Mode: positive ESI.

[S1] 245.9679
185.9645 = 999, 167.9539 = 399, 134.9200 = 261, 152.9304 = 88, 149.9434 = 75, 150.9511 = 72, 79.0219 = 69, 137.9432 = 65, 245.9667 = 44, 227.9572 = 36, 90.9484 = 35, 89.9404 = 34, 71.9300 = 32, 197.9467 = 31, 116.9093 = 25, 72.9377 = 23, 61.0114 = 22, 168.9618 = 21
Reads as inorganic or metal-containing ion. Elutes at 0.7 min.

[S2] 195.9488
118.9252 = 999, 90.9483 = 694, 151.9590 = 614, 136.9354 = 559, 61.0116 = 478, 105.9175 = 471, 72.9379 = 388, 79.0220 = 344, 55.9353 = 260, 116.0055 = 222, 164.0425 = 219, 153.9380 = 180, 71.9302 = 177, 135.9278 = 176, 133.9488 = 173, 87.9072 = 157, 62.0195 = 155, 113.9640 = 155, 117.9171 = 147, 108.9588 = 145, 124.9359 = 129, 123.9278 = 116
Reads as inorganic or metal-containing ion. Elutes at 1.0 min.

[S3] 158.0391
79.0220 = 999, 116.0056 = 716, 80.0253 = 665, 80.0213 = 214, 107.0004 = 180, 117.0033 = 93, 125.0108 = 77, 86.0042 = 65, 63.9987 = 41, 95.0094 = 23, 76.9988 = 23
Tentative composition C4H13O2S2+. The selected precursor is its M+1 isotope peak. Elutes at 0.9 min.

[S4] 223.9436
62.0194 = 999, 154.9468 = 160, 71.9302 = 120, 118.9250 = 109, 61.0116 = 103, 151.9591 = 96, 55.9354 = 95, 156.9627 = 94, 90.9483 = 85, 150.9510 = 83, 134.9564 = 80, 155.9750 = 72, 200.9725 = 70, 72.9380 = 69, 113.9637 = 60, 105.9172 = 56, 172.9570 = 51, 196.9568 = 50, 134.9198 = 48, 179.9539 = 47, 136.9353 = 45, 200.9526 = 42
Reads as inorganic or metal-containing ion. Elutes at 1.2 min.

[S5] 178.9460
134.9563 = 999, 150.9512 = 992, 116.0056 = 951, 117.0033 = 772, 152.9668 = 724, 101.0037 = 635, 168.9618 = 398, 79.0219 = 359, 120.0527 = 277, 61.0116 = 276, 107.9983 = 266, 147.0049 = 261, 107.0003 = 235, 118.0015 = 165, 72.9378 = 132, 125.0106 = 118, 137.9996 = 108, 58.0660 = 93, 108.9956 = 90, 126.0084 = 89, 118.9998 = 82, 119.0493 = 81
Likely iron adduct ion: FeC3H7O3S+. A better scan would help confirm this. Elutes at 0.8 min.

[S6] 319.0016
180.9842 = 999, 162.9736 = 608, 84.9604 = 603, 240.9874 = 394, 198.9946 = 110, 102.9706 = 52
Reads as inorganic or metal-containing ion. Elutes at 0.9 min.

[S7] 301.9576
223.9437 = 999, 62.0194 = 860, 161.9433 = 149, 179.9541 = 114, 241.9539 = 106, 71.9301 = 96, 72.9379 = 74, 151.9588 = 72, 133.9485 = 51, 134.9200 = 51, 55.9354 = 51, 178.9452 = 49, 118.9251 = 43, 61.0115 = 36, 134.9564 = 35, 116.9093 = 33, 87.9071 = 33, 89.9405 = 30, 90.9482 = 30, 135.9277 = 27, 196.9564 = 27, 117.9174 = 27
Reads as inorganic or metal-containing ion. Elutes at 0.9 min.

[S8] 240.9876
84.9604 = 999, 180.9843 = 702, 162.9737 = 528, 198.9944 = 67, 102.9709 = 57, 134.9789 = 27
Reads as inorganic or metal-containing ion. Elutes at 0.7 min.

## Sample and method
Organism or sample type: Globba schomburgkii
Acquired on: Q Exactive
Preparation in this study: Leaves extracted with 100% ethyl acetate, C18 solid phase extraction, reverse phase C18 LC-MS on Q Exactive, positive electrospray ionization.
Extract: ethyl acetate (100%)
Method: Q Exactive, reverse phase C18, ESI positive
Material: leaves
Data set: sdiv ecometabolomics toydataset
MassIVE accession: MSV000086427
